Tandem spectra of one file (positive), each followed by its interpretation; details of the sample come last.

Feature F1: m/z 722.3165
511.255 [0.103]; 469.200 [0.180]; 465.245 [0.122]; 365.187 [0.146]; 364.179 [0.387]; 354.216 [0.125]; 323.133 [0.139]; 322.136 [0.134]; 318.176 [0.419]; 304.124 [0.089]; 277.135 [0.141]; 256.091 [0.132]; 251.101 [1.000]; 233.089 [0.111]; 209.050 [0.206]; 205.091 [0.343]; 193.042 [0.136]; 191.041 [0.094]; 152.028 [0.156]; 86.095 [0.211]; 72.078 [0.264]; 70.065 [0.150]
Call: Small ions: 86.095 C5H12N+, 70.065 C4H8N+. Retention time: 1.6 min.

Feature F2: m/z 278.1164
167.070 [0.130]; 166.062 [0.111]; 154.062 [0.104]; 143.070 [0.686]; 142.063 [0.525] C10H8N+; 140.049 [0.214] C10H6N+; 130.064 [0.254] C9H8N+; 128.052 [0.118]; 127.054 [0.092] C10H7+; 117.055 [0.324]; 116.055 [0.123]; 115.054 [1.000] C9H7+; 104.047 [0.094]; 92.059 [0.090]; 91.054 [0.972] C7H7+; 90.046 [0.148]; 89.038 [0.189] C7H5+; 79.054 [0.128] C6H7+; 78.042 [0.099]; 77.039 [0.514] C6H5+; 65.037 [0.487] C5H5+; 51.021 [0.152]
Call: Ion formula probably C18H16NO2+. (p = 0.51). Retention time: 1.9 min.

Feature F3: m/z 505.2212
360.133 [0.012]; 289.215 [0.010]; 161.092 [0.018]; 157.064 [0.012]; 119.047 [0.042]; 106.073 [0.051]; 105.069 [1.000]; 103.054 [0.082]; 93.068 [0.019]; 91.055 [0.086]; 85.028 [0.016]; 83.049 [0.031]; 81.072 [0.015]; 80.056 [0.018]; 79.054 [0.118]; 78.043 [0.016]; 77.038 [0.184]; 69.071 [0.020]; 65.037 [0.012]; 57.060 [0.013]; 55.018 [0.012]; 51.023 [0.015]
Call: Small ions: 91.055 C7H7+, 79.054 C6H7+. Tentative formulas, best first: C18H37N2O14+ (score 0.12, explains 89%). Retention time: 2.4 min.

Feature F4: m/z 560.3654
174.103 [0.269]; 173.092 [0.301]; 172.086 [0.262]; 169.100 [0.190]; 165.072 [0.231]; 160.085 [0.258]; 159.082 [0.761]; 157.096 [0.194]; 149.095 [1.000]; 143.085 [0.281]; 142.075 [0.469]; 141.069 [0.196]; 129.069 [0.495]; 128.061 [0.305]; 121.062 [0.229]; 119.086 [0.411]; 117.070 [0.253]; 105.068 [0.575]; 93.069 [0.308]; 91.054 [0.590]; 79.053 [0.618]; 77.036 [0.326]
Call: Small ions: 143.085 C11H11+, 119.086 C9H11+, 117.070 C9H9+, 91.054 C7H7+. Tentative formulas, best first: C27H56NNaO7P+ (score 0.30, explains 96%). Retention time: 3.0 min.

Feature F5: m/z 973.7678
973.771 [0.371] C57H106NaO10+ (precursor); 677.510 [0.195]; 676.516 [0.715]; 675.517 [0.914]; 658.510 [0.483]; 657.508 [0.387] C39H70NaO6+; 379.276 [0.208]; 339.245 [0.514]; 321.236 [0.224] C18H34NaO3+; 245.224 [0.244]; 127.073 [0.214] C5H12NaO2+; 107.083 [0.200]; 97.102 [0.311] C7H13+; 97.063 [0.283]; 95.084 [0.647]; 85.100 [0.280] C6H13+; 83.084 [0.419]; 81.070 [0.691] C6H9+; 69.069 [1.000] C5H9+; 57.069 [0.818] C4H9+; 57.033 [0.220] C3H5O+; 55.054 [0.710] C4H7+
Call: Ion formula probably C57H106NaO10+. Another ion of the same compound would help confirm this. (p = 0.62). Retention time: 3.5 min.

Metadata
Organism: Antarctic bacteria
Mass spectrometer: Agilent QTOF
Study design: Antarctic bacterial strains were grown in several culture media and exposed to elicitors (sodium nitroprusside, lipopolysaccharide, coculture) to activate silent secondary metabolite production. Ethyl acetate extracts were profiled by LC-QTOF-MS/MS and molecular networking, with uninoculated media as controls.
Sample metadata: treatment: lipopolysaccharide (LPS); medium: IMA
Data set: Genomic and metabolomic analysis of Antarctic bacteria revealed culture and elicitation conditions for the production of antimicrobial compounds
